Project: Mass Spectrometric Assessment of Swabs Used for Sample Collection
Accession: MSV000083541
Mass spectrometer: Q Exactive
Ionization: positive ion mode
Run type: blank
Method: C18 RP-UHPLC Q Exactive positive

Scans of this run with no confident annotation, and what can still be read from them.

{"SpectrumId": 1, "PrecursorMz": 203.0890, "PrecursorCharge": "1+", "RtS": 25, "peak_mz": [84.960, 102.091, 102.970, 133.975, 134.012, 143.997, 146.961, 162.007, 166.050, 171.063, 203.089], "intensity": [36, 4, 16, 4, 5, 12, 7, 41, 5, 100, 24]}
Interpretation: Composition C7H16NaO5+; not identified further. This scan alone may not settle the call.

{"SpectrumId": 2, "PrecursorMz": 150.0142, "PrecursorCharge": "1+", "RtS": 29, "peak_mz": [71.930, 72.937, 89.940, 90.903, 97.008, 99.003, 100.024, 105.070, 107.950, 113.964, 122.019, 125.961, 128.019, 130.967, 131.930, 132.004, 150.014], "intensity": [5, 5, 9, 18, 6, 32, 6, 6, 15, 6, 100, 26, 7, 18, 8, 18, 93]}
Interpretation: Precursor loses H2O to 132.004, CO to 122.019.

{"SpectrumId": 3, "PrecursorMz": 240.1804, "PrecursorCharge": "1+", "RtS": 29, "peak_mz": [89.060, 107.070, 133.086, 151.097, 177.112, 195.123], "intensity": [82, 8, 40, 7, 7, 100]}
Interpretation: Likely 3,6,9,12-Tetraoxatetradecan-1-ol, CCOCCOCCOCCOCCO (C10H22O5, [M+NH4]+). Likely class: Organooxygen compounds.
Chance of each structure for C10H22O5 [M+NH4]+: 3,6,9,12-Tetraoxatetradecan-1-ol, CCOCCOCCOCCOCCO: 0.73; something else: 0.27
Peak assignments: 89.060 C4H9O2+; 107.070 C4H11O3+; 151.097 C6H15O4+ (C4H11NO lost); 177.112 C8H17O4+ (C2H9NO lost); 195.123 C8H19O5+ (C2H7N lost)

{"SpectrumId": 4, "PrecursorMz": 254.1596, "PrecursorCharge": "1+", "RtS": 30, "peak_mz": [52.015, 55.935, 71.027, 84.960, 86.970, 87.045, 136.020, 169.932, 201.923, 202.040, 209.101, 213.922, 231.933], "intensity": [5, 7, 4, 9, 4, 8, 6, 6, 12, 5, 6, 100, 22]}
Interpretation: Likely inorganic or metal-containing ion.

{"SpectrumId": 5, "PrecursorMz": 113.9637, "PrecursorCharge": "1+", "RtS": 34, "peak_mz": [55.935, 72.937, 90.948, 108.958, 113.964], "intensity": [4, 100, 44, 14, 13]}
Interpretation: Likely iron adduct ion: FeC2H4NO+.

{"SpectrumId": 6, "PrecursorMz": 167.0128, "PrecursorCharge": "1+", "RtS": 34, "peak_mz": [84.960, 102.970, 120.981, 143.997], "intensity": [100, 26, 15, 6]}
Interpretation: Likely inorganic or metal-containing ion.

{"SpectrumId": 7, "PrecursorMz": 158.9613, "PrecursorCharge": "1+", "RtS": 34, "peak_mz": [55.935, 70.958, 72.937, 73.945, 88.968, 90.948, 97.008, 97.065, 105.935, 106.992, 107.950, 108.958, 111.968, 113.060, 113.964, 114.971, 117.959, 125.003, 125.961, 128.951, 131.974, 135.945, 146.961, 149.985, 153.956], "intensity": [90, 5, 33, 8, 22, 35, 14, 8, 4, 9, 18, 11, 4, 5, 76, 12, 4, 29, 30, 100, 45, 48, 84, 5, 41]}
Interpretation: Likely inorganic or metal-containing ion.

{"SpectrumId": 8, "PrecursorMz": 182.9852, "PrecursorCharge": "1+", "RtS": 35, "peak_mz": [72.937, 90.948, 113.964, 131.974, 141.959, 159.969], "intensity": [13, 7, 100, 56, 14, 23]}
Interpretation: Likely inorganic or metal-containing ion.

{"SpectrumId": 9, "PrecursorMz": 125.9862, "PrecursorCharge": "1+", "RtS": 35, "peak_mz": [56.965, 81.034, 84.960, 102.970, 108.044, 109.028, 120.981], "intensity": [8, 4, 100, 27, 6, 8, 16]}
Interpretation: Likely calcium adduct ion: CaC3H4NO2+.

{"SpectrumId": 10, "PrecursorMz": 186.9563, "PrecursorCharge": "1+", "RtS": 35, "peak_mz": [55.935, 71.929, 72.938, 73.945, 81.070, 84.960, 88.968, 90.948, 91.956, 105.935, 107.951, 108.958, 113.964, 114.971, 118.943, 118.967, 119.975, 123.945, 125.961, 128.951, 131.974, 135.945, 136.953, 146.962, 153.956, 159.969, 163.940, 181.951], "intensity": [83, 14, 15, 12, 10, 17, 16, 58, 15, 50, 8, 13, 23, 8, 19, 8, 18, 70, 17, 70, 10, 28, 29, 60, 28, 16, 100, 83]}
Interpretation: Likely inorganic or metal-containing ion.

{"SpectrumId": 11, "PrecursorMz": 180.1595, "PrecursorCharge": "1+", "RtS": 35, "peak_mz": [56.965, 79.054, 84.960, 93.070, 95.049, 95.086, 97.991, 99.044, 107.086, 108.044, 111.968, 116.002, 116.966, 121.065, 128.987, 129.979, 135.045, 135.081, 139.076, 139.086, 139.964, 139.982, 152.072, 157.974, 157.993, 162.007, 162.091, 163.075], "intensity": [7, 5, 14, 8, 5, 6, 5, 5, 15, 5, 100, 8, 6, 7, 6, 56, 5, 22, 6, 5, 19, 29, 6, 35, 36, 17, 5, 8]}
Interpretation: Likely inorganic or metal-containing ion.

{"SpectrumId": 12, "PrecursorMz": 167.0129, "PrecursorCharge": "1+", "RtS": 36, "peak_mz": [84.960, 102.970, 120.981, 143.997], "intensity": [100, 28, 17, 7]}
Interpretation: Likely inorganic or metal-containing ion.

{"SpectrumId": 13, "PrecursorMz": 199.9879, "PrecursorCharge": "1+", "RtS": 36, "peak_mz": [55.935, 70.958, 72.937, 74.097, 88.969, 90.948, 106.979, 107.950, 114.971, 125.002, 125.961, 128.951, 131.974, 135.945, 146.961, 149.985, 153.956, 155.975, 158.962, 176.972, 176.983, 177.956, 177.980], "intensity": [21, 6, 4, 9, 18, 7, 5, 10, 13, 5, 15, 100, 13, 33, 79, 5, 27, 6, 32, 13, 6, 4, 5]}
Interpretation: Likely inorganic or metal-containing ion.

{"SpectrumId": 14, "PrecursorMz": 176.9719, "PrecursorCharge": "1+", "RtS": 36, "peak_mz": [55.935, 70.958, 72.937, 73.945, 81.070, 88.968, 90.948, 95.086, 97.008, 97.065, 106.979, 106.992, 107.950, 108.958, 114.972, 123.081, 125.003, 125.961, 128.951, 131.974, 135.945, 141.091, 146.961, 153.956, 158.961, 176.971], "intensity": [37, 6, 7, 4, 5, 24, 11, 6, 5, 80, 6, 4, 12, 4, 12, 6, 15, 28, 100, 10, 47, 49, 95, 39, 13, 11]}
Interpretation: Likely inorganic or metal-containing ion.

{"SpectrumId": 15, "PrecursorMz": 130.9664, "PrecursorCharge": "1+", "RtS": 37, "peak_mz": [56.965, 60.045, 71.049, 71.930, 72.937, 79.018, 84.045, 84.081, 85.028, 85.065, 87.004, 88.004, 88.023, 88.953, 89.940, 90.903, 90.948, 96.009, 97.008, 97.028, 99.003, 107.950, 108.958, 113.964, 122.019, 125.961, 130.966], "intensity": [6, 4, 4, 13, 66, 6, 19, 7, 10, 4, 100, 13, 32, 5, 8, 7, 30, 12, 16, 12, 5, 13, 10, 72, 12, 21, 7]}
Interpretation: Likely iron adduct ion: FeC2H5NO2+.
